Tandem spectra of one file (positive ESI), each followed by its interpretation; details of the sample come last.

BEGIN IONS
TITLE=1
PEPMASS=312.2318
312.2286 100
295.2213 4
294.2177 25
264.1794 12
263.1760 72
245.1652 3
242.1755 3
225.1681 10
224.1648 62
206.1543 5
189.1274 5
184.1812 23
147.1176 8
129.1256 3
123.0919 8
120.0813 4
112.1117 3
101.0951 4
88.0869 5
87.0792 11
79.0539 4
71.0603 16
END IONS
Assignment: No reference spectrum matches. Ranked ion formulas (unconfirmed): C16H30N3O3+ 0.85. If right, neutral C16H29N3O3, [M+H]+. If C16H30N3O3+: peaks explained: 294.2177 C16H28N3O2+, 263.1760 C15H23N2O2+, 245.1652 C15H21N2O+, 242.1755 C13H24NO3+, 224.1648 C13H22NO2+, 206.1543 C13H20NO+, 189.1274 C13H17O+, 184.1812 C10H22N3+, 147.1176 C11H15+, 123.0919 C7H11N2+, 120.0813 C8H10N+, 112.1117 C7H14N+, 88.0869 C3H10N3+, 79.0539 C6H7+, 71.0603 C3H7N2+. Mass differences fit H2O to 294.2177. tR 15.4 min.

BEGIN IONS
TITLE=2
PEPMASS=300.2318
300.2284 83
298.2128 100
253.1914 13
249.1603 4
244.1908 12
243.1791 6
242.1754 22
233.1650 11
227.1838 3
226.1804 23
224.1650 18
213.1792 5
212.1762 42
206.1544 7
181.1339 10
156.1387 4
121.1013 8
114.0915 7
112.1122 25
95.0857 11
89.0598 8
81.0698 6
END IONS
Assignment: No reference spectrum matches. Ranked ion formulas (unconfirmed): C15H30N3O3+ 0.77. If right, neutral C15H29N3O3, [M+H]+. If C15H30N3O3+: assigned ions: 253.1914 C14H25N2O2+, 244.1908 C13H26NO3+, 242.1754 C13H24NO3+, 233.1650 C14H21N2O+, 226.1804 C13H24NO2+, 224.1650 C13H22NO2+, 212.1762 C11H22N3O+, 206.1544 C13H20NO+, 181.1339 C10H17N2O+, 156.1387 C9H18NO+, 121.1013 C9H13+, 114.0915 C6H12NO+, 112.1122 C7H14N+, 95.0857 C7H11+, 81.0698 C6H9+. tR 15.5 min.

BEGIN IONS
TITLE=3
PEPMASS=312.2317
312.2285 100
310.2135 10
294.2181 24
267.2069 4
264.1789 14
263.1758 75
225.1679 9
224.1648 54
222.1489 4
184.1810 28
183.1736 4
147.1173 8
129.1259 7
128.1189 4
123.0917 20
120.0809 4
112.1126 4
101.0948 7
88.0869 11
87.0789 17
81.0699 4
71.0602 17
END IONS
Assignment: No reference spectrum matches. Ranked ion formulas (unconfirmed): C16H30N3O3+ 0.85. If right, neutral C16H29N3O3, [M+H]+. If C16H30N3O3+: main product ions: 294.2181 C16H28N3O2+, 267.2069 C15H27N2O2+, 263.1758 C15H23N2O2+, 224.1648 C13H22NO2+, 222.1489 C13H20NO2+, 184.1810 C10H22N3+, 183.1736 C12H23O+, 147.1173 C11H15+, 128.1189 C6H14N3+, 123.0917 C7H11N2+, 120.0809 C8H10N+, 112.1126 C7H14N+, 88.0869 C3H10N3+, 81.0699 C6H9+, 71.0602 C3H7N2+. Mass differences fit H2O to 294.2181. tR 15.5 min.

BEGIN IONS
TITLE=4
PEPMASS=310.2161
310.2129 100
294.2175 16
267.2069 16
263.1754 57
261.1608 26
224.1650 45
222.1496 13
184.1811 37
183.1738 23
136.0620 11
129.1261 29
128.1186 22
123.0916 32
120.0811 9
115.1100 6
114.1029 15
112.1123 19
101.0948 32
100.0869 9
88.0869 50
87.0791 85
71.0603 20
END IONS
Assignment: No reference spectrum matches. Ranked ion formulas (unconfirmed): C16H28N3O3+ 0.46. Mass differences fit HNCO to 267.2069. Fragments with one fitting formula: 120.0811 C8H10N+, 112.1123 C7H14N+, 88.0869 C3H10N3+, 71.0603 C3H7N2+. tR 15.5 min.

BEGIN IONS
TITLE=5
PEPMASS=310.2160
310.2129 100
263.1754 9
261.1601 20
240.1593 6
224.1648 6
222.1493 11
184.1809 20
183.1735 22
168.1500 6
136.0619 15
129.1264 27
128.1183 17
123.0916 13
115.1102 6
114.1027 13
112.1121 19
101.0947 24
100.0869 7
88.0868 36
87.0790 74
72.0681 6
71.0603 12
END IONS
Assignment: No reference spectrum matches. Ranked ion formulas (unconfirmed): C16H28N3O3+ 0.83. If right, neutral C16H27N3O3, [M+H]+. If C16H28N3O3+: fragments: 263.1754 C15H23N2O2+, 261.1601 C15H21N2O2+, 240.1593 C13H22NO3+, 224.1648 C13H22NO2+, 222.1493 C13H20NO2+, 184.1809 C10H22N3+, 183.1735 C12H23O+, 168.1500 C9H18N3+, 128.1183 C6H14N3+, 123.0916 C7H11N2+, 114.1027 C5H12N3+, 112.1121 C7H14N+, 100.0869 C4H10N3+, 88.0868 C3H10N3+, 71.0603 C3H7N2+. tR 15.5 min.

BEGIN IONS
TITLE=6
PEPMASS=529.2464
412.1615 3
302.1330 6
301.1302 24
285.1068 19
284.1030 100 C15H14N3O3+
245.1286 3
242.0924 4 C13H12N3O2+
239.0817 4
229.1180 4
228.1340 8 C10H18N3O3+
217.1337 5 C13H17N2O+
199.0873 2
187.0861 2
170.0604 2
130.0652 10 C9H8N+
101.0709 6 C4H9N2O+
END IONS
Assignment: C25H33N6O7+; most likely C25H32N6O7 as [M+H]+. No structure assigned. tR 15.6 min.

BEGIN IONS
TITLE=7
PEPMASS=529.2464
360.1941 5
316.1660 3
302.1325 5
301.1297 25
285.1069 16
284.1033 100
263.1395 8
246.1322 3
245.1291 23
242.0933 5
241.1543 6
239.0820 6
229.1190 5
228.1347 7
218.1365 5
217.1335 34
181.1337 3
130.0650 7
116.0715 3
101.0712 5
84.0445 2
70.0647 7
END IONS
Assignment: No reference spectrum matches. No confident formula. Fragments with one fitting formula: 130.0650 C9H8N+, 70.0647 C4H8N+. tR 15.6 min.

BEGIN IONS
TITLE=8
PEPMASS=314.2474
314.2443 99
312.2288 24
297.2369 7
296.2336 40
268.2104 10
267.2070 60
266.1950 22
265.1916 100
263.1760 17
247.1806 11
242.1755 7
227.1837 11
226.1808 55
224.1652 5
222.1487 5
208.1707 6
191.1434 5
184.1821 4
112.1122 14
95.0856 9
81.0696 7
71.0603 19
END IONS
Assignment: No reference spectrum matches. Ranked ion formulas (unconfirmed): C16H32N3O3+ 0.85. If right, neutral C16H31N3O3, [M+H]+. If C16H32N3O3+: main product ions: 296.2336 C16H30N3O2+, 267.2070 C15H27N2O2+, 265.1916 C15H25N2O2+, 247.1806 C15H23N2O+, 242.1755 C13H24NO3+, 226.1808 C13H24NO2+, 224.1652 C13H22NO2+, 222.1487 C13H20NO2+, 208.1707 C13H22NO+, 191.1434 C13H19O+, 112.1122 C7H14N+, 95.0856 C7H11+, 81.0696 C6H9+, 71.0603 C3H7N2+. Mass differences fit H2O to 296.2336. tR 15.7 min.

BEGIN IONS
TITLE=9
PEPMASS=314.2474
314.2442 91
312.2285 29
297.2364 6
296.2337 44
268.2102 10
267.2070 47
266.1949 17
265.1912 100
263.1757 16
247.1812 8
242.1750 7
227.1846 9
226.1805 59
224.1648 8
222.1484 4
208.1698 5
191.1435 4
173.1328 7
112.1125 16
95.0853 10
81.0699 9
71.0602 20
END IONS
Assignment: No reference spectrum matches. Ranked ion formulas (unconfirmed): C16H32N3O3+ 0.83. If right, neutral C16H31N3O3, [M+H]+. If C16H32N3O3+: fragment formulas: 296.2337 C16H30N3O2+, 267.2070 C15H27N2O2+, 265.1912 C15H25N2O2+, 247.1812 C15H23N2O+, 242.1750 C13H24NO3+, 226.1805 C13H24NO2+, 224.1648 C13H22NO2+, 208.1698 C13H22NO+, 173.1328 C13H17+, 112.1125 C7H14N+, 95.0853 C7H11+, 81.0699 C6H9+, 71.0602 C3H7N2+. Mass differences fit H2O to 296.2337. tR 15.7 min.

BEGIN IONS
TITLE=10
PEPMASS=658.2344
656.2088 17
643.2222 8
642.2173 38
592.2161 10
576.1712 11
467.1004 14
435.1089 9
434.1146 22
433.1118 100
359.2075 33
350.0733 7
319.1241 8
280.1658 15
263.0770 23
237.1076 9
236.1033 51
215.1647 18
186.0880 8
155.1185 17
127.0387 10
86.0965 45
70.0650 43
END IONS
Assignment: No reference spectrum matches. No confident formula. Fragments with one fitting formula: 155.1185 C8H15N2O+, 86.0965 C5H12N+, 70.0650 C4H8N+. tR 15.9 min.

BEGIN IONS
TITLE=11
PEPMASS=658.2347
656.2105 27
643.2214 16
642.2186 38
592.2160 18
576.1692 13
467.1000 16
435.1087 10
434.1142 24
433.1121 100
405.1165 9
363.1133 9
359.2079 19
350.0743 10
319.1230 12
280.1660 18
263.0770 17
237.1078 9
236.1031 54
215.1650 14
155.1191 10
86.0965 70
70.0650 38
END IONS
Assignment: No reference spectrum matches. Ranked ion formulas (unconfirmed): C36H36NO11+ 0.26. Fragments with one fitting formula: 155.1191 C8H15N2O+, 86.0965 C5H12N+, 70.0650 C4H8N+. tR 15.9 min.

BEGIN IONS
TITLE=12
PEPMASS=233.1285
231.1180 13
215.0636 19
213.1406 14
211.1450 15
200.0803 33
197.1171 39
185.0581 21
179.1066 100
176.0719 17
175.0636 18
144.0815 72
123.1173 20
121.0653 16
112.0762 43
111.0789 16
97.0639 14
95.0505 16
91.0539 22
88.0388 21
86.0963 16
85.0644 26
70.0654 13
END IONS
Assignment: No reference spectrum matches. No confident formula. Fragments with one fitting formula: 144.0815 C10H10N+, 123.1173 C9H15+, 121.0653 C8H9O+, 112.0762 C6H10NO+, 91.0539 C7H7+, 88.0388 C3H6NO2+, 86.0963 C5H12N+, 70.0654 C4H8N+. tR 16.0 min.

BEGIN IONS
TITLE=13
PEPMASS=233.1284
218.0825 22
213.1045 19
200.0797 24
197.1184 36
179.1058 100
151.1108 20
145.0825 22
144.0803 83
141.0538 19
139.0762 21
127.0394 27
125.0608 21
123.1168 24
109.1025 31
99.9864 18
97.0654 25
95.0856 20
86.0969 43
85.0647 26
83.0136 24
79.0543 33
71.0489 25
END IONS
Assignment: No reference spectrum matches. No confident formula. Fragments with one fitting formula: 144.0803 C10H10N+, 125.0608 C7H9O2+, 123.1168 C9H15+, 97.0654 C6H9O+, 95.0856 C7H11+, 86.0969 C5H12N+, 83.0136 C4H3O2+, 79.0543 C6H7+. tR 16.0 min.

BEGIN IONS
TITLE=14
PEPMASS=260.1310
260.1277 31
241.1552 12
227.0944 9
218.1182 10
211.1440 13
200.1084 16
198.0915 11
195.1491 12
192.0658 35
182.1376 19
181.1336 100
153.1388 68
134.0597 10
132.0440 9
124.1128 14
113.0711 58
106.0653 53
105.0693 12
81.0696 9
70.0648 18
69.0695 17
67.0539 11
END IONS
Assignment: Tentative composition C15H18NO3+. Some main peaks are unassigned, so the spectrum may be mixed. tR 16.1 min.

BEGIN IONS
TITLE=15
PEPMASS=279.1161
279.1132 100 C17H15N2O2+ precursor
262.1082 2
261.1031 9 C17H13N2O+
234.1122 2
233.1078 12 C16H13N2+
232.1003 1
220.0997 5 C15H12N2+•
219.0920 2 C15H11N2+
218.0856 1
206.1542 2
205.0765 2 C14H9N2+
201.0471 3
181.1335 5
153.1392 2
147.1168 3
123.1173 2
120.0802 1 C8H10N+
113.0715 1 C5H9N2O+
85.0645 2 C5H9O+
81.0702 2 C6H9+
71.0492 1 C4H7O+
70.0648 1 C4H8N+
END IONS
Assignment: C17H15N2O2+; most likely C17H14N2O2 as [M+H]+. No structure assigned. tR 16.1 min.

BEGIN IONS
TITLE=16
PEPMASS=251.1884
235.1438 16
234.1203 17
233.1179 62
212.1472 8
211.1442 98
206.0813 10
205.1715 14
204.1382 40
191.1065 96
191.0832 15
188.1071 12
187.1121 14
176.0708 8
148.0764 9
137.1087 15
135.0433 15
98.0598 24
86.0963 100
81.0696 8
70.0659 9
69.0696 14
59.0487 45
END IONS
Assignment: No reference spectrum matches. No confident formula. Fragments with one fitting formula: 86.0963 C5H12N+, 70.0659 C4H8N+, 59.0487 C3H7O+. tR 16.1 min.

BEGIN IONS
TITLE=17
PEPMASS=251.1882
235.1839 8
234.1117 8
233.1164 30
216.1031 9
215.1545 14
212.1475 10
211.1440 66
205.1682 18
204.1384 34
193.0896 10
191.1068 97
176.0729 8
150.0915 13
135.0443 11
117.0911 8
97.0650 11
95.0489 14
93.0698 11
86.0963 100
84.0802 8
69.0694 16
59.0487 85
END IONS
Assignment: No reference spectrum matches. Ranked ion formulas (unconfirmed): C13H23N4O+ 0.23. Fragments with one fitting formula: 86.0963 C5H12N+, 59.0487 C3H7O+. tR 16.1 min.

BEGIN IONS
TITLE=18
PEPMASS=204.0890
188.0706 33
148.0378 16
144.0652 33 C6H10NO3+
138.0553 100 C7H8NO2+
130.0646 20
126.0551 35 C6H8NO2+
109.0283 28 C6H5O2+
99.0441 16 C5H7O2+
98.0592 19 C5H8NO+
97.9914 21
96.0450 36 C5H6NO+
95.0848 21 C7H11+
91.0539 24 C7H7+
84.9594 48
84.0811 21 C5H10N+
84.0441 60 C4H6NO+
79.0538 29 C6H7+
71.0487 15 C4H7O+
70.0650 22 C4H8N+
69.0700 46 C5H9+
69.0330 16 C4H5O+
67.0545 24 C5H7+
END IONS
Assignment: [M+H-H2O]+ of C8H15NO6; probably N-acetylglucosamine, CC(=O)NC1C(O)OC(CO)C(O)C1O or a near isomer. tR 16.2 min.
Structure candidates, most likely first: N-acetylglucosamine, CC(=O)NC1C(O)OC(CO)C(O)C1O as [M+H-H2O]+: 0.27; CC1=NC2C(O1)OC(CO)C(O)C2O as [M+H]+: 0.04; not listed: 0.69

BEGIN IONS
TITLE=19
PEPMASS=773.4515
552.3540 5 C30H50NO8+
534.3434 3
425.3100 2
424.3066 9 C24H42NO5+
406.2959 4
314.1237 2
205.0901 11
204.0869 100 C8H14NO5+
186.0763 17 C8H12NO4+
168.0657 6 C8H10NO3+
138.0550 6 C7H8NO2+
126.0550 10 C6H8NO2+
END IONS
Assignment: C38H65N2O14+; most likely C38H64N2O14 as [M+H]+. No structure assigned. tR 16.2 min.

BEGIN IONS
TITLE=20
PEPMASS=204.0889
191.0600 10
144.0650 35 C6H10NO3+
139.0596 12
138.0549 100 C7H8NO2+
127.0387 17 C6H7O3+
126.0554 49 C6H8NO2+
109.0302 13
99.0439 12 C5H7O2+
98.0604 17 C5H8NO+
97.0286 21 C5H5O2+
96.0448 79 C5H6NO+
95.0859 10 C7H11+
91.0541 18 C7H7+
84.9592 43
84.0446 98 C4H6NO+
83.0502 12 C5H7O+
81.0697 13 C6H9+
81.0329 11 C5H5O+
71.0679 11
69.0690 14 C5H9+
69.0340 12 C4H5O+
56.9652 12
END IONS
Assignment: [M+H-H2O]+ of C8H15NO6; probably N-acetylglucosamine, CC(=O)NC1C(O)OC(CO)C(O)C1O or a near isomer. tR 16.2 min.
Structure candidates for C8H15NO6 [M+H-H2O]+, most likely first: N-acetylglucosamine, CC(=O)NC1C(O)OC(CO)C(O)C1O: 0.44; not listed: 0.56

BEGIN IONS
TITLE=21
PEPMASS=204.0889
191.0570 17
190.0507 9
185.0718 10
178.0826 9
144.0664 38 C6H10NO3+
138.0547 100 C7H8NO2+
126.0552 56 C6H8NO2+
114.9705 10
109.0278 21 C6H5O2+
108.0438 8 C6H6NO+
98.0597 48 C5H8NO+
97.0285 17 C5H5O2+
96.0448 44 C5H6NO+
95.0859 8 C7H11+
85.0478 14
84.9602 14
84.0446 90 C4H6NO+
83.0491 9 C5H7O+
81.0695 8 C6H9+
71.0491 8 C4H7O+
69.0705 15 C5H9+
60.0434 10 C2H6NO+
END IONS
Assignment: [M+H-H2O]+ of C8H15NO6; probably N-acetylglucosamine, CC(=O)NC1C(O)OC(CO)C(O)C1O or a near isomer. tR 16.2 min.
Structure candidates for C8H15NO6 [M+H-H2O]+, most likely first: N-acetylglucosamine, CC(=O)NC1C(O)OC(CO)C(O)C1O: 0.44; N-Acetyl-D-Mannosamine, CC(=O)NC(C=O)C(O)C(O)C(O)CO: 0.06; not listed: 0.50

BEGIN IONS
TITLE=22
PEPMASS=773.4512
570.3633 2
553.3568 2
552.3537 6 C30H50NO8+
534.3429 4
425.3096 3
424.3062 11 C24H42NO5+
406.2956 4
314.1239 2
205.0903 10
204.0868 100 C8H14NO5+
186.0764 21 C8H12NO4+
168.0657 10 C8H10NO3+
138.0551 9 C7H8NO2+
126.0551 12 C6H8NO2+
END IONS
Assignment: C38H65N2O14+; most likely C38H64N2O14 as [M+H]+. No structure assigned. tR 16.2 min.

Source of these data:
Species: Nocardia
MS platform: maXis
Preparation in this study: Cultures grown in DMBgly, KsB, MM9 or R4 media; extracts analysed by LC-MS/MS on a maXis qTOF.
Medium: MM9
Strain: IFM0406
Title: Dataset Creation from GNPS Molcular Networking - Pseudomonas, streptomycetes, and Nocardia spp.
Tags: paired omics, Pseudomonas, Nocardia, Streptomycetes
